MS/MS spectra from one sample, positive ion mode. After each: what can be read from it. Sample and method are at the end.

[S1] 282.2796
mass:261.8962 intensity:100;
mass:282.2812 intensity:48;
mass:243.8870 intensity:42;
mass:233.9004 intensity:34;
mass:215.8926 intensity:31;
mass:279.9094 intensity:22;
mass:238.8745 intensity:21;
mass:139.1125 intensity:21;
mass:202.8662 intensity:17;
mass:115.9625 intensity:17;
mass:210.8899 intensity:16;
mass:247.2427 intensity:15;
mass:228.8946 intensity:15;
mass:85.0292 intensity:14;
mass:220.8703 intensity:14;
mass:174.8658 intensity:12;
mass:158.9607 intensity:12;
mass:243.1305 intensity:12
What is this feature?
Best ion formula, uncertain: C18H36NO+. Some main peaks are unassigned, so the spectrum may be mixed. RT 13.7 min.

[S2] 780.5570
mass:184.0734 intensity:100 label:C5H15NO4P+;
mass:693.9910 intensity:52;
mass:780.5504 intensity:21 label:C44H79NO8P+ precursor;
mass:124.9982 intensity:9;
mass:695.0054 intensity:8;
mass:778.0972 intensity:8;
mass:225.0554 intensity:7 label:C14H9O3+;
mass:93.0697 intensity:5 label:C7H9+;
mass:561.9634 intensity:5;
mass:223.0667 intensity:5;
mass:776.6049 intensity:5;
mass:146.9775 intensity:4;
mass:579.9756 intensity:4;
mass:736.0500 intensity:4;
mass:185.0785 intensity:4;
mass:460.9748 intensity:4;
mass:737.0403 intensity:4;
mass:562.0079 intensity:4
Identity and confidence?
Ion C44H79NO8P+, likely [M+H]+ of C44H78NO8P; structure open. Class: Glycerophospholipids. (p = 0.83). RT 13.8 min.

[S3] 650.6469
mass:264.2683 intensity:100 label:C18H34N+;
mass:632.6346 intensity:45 label:C42H82NO2+ (loss of H2O);
mass:633.6438 intensity:30;
mass:647.4339 intensity:21;
mass:123.1178 intensity:18;
mass:648.4521 intensity:15;
mass:265.2690 intensity:12;
mass:282.2762 intensity:12;
mass:113.0618 intensity:11;
mass:137.0087 intensity:8;
mass:381.3441 intensity:8;
mass:615.6292 intensity:8;
mass:197.0862 intensity:8;
mass:216.0634 intensity:8;
mass:390.9367 intensity:7;
mass:168.0780 intensity:7;
mass:185.0110 intensity:7;
mass:207.0289 intensity:7
Best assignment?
Ion C42H84NO3+, likely [M+H]+ of C42H83NO3; structure open. Class: Sphingolipids. (p = 0.78). RT 13.8 min.

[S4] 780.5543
mass:184.0737 intensity:100 label:C5H15NO4P+;
mass:693.9941 intensity:40;
mass:185.0763 intensity:13;
mass:124.9989 intensity:12 label:C2H6O4P+;
mass:736.0372 intensity:6;
mass:86.0958 intensity:4;
mass:299.0615 intensity:4;
mass:146.9850 intensity:4;
mass:225.9313 intensity:4;
mass:373.0953 intensity:4;
mass:778.5342 intensity:3;
mass:246.9240 intensity:3;
mass:317.9338 intensity:3;
mass:342.8529 intensity:3;
mass:338.9343 intensity:3;
mass:609.3665 intensity:3;
mass:735.9937 intensity:3;
mass:611.4799 intensity:3
What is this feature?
Likely the lipid PC 36:5 (C44H78NO8P, [M+H]+). (p = 0.86). RT 13.8 min.

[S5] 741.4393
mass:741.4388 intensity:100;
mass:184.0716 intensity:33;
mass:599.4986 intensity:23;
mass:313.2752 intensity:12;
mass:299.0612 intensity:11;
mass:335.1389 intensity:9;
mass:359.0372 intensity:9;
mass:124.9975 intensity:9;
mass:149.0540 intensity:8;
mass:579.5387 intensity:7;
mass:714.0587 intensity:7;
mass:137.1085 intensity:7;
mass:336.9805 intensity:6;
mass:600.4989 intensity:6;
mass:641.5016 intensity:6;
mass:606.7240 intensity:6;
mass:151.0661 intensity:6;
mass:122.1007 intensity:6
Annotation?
Reads as siloxane background ion. This scan alone may not settle the call. (p = 0.93). RT 13.8 min.

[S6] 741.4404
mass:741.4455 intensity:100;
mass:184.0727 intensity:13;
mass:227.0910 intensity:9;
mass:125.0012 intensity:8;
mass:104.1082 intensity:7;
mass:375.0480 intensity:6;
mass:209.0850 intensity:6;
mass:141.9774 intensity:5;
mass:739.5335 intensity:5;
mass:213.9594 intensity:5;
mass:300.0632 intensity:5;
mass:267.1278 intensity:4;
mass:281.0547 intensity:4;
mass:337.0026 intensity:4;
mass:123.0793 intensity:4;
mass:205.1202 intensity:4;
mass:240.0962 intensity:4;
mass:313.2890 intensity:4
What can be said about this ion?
Reads as siloxane background ion. This scan alone may not settle the call. (p = 0.93). RT 13.9 min.

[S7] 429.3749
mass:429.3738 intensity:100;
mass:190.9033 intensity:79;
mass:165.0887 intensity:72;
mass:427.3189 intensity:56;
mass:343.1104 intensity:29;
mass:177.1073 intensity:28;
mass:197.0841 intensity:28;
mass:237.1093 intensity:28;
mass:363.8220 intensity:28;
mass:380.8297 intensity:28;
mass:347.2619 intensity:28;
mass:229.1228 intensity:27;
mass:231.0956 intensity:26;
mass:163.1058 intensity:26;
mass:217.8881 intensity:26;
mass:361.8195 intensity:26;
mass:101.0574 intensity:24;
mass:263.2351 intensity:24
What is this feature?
The ion is C29H49O2+. This scan alone may not settle the call. Some main peaks are unassigned, so the spectrum may be mixed. RT 13.9 min.

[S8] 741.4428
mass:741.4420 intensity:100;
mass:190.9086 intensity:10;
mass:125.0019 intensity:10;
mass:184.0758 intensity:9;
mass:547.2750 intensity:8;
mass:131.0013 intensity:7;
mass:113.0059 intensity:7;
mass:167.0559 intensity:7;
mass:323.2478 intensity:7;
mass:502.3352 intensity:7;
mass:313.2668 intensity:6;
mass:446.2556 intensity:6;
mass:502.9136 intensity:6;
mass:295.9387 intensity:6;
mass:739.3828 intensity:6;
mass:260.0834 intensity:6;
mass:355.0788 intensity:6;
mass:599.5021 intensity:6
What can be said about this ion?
Reads as siloxane background ion. This scan alone may not settle the call. (p = 0.90). RT 13.9 min.

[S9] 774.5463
mass:184.0731 intensity:100 label:C5H15NO4P+;
mass:693.9988 intensity:62;
mass:385.2770 intensity:27 label:C28H35N+•;
mass:386.2791 intensity:14;
mass:390.2748 intensity:14 label:C20H41NO4P+;
mass:736.0422 intensity:12;
mass:297.9344 intensity:11;
mass:125.0029 intensity:10;
mass:774.5521 intensity:9 label:C45H77NO7P+ precursor;
mass:185.0804 intensity:9 label:C9H13O4+;
mass:694.9901 intensity:9;
mass:119.0836 intensity:9;
mass:459.9938 intensity:8;
mass:508.2765 intensity:8;
mass:200.9902 intensity:8;
mass:243.9406 intensity:8;
mass:87.0424 intensity:8;
mass:429.9576 intensity:8
What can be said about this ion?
Best ion formula, uncertain: C45H77NO7P+. Class: Glycerophospholipids. This scan alone may not settle the call. (p = 0.78). RT 13.9 min.

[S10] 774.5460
mass:184.0736 intensity:100 label:C5H15NO4P+;
mass:693.9921 intensity:75;
mass:385.2724 intensity:26;
mass:390.2754 intensity:20 label:C20H41NO4P+;
mass:774.5374 intensity:16 label:C45H77NO7P+ precursor;
mass:386.2707 intensity:15 label:C24H36NO3+;
mass:131.0876 intensity:11;
mass:297.9385 intensity:10;
mass:244.9274 intensity:10;
mass:561.9774 intensity:9;
mass:81.0700 intensity:9 label:C6H9+;
mass:185.0787 intensity:8;
mass:223.9305 intensity:8;
mass:736.0389 intensity:8;
mass:190.9073 intensity:7;
mass:101.0585 intensity:7;
mass:167.0620 intensity:7;
mass:623.1088 intensity:6
Identity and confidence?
Best ion formula, uncertain: C45H77NO7P+. (p = 0.58). RT 13.9 min.

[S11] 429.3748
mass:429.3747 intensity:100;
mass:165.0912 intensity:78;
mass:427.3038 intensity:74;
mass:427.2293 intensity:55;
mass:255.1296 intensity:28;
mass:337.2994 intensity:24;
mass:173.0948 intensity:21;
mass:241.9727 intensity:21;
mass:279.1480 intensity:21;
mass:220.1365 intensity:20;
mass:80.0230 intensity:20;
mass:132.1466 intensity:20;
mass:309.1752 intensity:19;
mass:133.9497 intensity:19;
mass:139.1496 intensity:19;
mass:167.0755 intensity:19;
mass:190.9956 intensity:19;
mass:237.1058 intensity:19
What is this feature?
Best ion formula, uncertain: C29H49O2+. This scan alone may not settle the call. Some main peaks are unassigned, so the spectrum may be mixed. RT 14.0 min.

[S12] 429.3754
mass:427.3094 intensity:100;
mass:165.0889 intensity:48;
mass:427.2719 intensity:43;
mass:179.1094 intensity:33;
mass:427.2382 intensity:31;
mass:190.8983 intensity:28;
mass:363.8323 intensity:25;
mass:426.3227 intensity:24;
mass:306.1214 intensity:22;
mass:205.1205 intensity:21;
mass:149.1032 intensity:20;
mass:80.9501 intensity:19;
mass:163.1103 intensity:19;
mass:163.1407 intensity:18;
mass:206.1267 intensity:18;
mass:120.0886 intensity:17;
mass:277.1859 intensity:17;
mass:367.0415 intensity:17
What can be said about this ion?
The ion is C29H49O2+. This scan alone may not settle the call. Some main peaks are unassigned, so the spectrum may be mixed. RT 14.0 min.

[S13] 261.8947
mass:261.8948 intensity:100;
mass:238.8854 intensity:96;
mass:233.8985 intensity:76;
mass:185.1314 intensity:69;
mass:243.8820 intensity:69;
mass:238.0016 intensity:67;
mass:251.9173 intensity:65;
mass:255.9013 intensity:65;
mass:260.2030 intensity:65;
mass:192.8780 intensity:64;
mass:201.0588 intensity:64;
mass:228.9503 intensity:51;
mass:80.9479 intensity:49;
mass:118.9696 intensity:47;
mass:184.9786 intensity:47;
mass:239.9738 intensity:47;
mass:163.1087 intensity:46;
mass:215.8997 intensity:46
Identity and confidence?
Reads as inorganic or metal-containing ion. (p = 0.65). RT 14.0 min.

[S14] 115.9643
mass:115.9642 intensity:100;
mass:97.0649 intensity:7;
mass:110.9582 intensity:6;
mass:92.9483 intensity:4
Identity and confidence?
Reads as inorganic or metal-containing ion. This scan alone may not settle the call. (p = 0.78). RT 14.1 min.

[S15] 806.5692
mass:184.0734 intensity:100 label:C5H15NO4P+;
mass:806.5658 intensity:26 label:C46H81NO8P+ precursor;
mass:146.9823 intensity:11;
mass:90.9697 intensity:6;
mass:169.8730 intensity:6;
mass:324.9847 intensity:6;
mass:184.9560 intensity:6;
mass:387.0431 intensity:6;
mass:186.0782 intensity:5;
mass:149.1353 intensity:5;
mass:664.4937 intensity:5 label:C35H71NO8P+;
mass:426.8926 intensity:5;
mass:804.5757 intensity:5;
mass:185.0759 intensity:5;
mass:431.4025 intensity:5;
mass:626.5595 intensity:5;
mass:587.5562 intensity:5 label:C43H71+;
mass:625.5128 intensity:5
What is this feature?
Likely the lipid PC 38:6 (C46H80NO8P, [M+H]+). (p = 0.79). RT 14.1 min.

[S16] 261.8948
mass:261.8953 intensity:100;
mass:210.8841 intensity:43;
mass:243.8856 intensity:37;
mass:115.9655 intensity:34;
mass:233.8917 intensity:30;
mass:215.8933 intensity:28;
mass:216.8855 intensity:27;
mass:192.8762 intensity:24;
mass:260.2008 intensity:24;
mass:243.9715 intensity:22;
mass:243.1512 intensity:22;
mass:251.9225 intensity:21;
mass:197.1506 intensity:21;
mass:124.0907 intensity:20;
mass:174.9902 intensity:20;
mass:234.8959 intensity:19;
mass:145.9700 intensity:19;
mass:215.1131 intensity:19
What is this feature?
Reads as inorganic or metal-containing ion. (p = 0.65). RT 14.1 min.

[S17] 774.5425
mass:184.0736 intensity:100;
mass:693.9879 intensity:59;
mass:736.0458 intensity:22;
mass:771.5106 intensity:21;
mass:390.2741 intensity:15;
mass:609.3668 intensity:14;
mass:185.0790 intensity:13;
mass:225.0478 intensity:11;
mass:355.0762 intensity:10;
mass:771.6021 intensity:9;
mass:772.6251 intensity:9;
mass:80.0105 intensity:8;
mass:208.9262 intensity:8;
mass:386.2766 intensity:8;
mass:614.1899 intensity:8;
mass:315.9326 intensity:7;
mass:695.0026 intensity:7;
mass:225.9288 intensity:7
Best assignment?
Best ion formula, uncertain: C45H77NO7P+. RT 14.1 min.

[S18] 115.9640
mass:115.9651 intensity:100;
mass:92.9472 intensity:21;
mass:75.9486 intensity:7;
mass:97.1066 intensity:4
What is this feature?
Reads as inorganic or metal-containing ion. This scan alone may not settle the call. (p = 0.78). RT 14.1 min.

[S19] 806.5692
mass:184.0736 intensity:100 label:C5H15NO4P+;
mass:806.5695 intensity:14 label:C46H81NO8P+ precursor;
mass:146.9803 intensity:7;
mass:80.9522 intensity:5;
mass:190.9051 intensity:5;
mass:191.9079 intensity:5;
mass:181.0809 intensity:5;
mass:177.9685 intensity:4;
mass:804.5872 intensity:4;
mass:603.5482 intensity:4;
mass:199.0621 intensity:3;
mass:299.1561 intensity:3;
mass:688.4686 intensity:3;
mass:754.2303 intensity:3;
mass:802.6734 intensity:3;
mass:179.0721 intensity:3;
mass:626.8799 intensity:3;
mass:124.9990 intensity:3
Which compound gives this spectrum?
Likely the lipid PC 38:6 (C46H80NO8P, [M+H]+). (p = 0.75). RT 14.1 min.

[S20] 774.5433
mass:184.0740 intensity:100 label:C5H15NO4P+;
mass:693.9908 intensity:42;
mass:385.2742 intensity:33 label:C25H37O3+;
mass:609.3773 intensity:12 label:C33H56NO7P+•;
mass:125.0028 intensity:11;
mass:634.5316 intensity:8 label:C39H73NO3P+;
mass:228.9996 intensity:7;
mass:322.9202 intensity:7;
mass:584.6199 intensity:7;
mass:121.1023 intensity:7;
mass:179.1011 intensity:7;
mass:239.0933 intensity:7;
mass:299.0575 intensity:7;
mass:713.9599 intensity:7;
mass:772.5552 intensity:6;
mass:774.5457 intensity:6 label:C45H77NO7P+ precursor;
mass:231.0086 intensity:6;
mass:695.0112 intensity:6
Annotation?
Best ion formula, uncertain: C45H77NO7P+. Class: Glycerophospholipids. (p = 0.75). RT 14.1 min.

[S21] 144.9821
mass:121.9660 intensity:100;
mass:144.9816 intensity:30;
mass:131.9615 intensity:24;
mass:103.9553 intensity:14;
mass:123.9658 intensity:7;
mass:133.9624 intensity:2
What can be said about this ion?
Reads as inorganic or metal-containing ion. (p = 0.80). RT 14.2 min.

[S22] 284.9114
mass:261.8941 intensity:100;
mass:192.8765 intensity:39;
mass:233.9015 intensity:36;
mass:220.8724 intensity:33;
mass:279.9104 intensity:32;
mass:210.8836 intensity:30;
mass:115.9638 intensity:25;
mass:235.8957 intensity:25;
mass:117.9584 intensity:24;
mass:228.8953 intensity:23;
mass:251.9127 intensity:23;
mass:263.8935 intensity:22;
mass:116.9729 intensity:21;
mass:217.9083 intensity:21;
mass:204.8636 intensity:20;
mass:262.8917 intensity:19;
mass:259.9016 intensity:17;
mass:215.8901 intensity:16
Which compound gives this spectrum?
Reads as inorganic or metal-containing ion. (p = 0.65). RT 14.2 min.

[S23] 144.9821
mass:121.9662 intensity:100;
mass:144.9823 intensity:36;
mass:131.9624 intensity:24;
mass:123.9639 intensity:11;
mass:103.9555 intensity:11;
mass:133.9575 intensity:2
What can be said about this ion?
Reads as inorganic or metal-containing ion. This scan alone may not settle the call. (p = 0.77). RT 14.2 min.

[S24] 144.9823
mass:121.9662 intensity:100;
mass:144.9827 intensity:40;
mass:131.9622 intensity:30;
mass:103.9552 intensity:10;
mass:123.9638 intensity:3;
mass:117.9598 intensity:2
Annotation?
Reads as inorganic or metal-containing ion. This scan alone may not settle the call. (p = 0.71). RT 14.2 min.

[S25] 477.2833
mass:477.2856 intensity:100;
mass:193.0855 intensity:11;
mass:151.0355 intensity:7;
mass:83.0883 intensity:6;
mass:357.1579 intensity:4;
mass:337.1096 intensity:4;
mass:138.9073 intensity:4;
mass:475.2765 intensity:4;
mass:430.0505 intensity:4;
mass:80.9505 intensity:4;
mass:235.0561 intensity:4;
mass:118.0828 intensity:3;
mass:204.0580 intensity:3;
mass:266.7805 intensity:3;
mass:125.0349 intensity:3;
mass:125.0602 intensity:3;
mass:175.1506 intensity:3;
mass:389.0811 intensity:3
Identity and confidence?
No confident match or formula. RT 14.2 min.

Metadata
Source: Homo sapiens
Instrument: maXis 4G
Preparation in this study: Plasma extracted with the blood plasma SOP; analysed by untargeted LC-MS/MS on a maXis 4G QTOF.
Clinical group: healthy
Material: blood plasma
Data set: Nobel twin study blood plasma
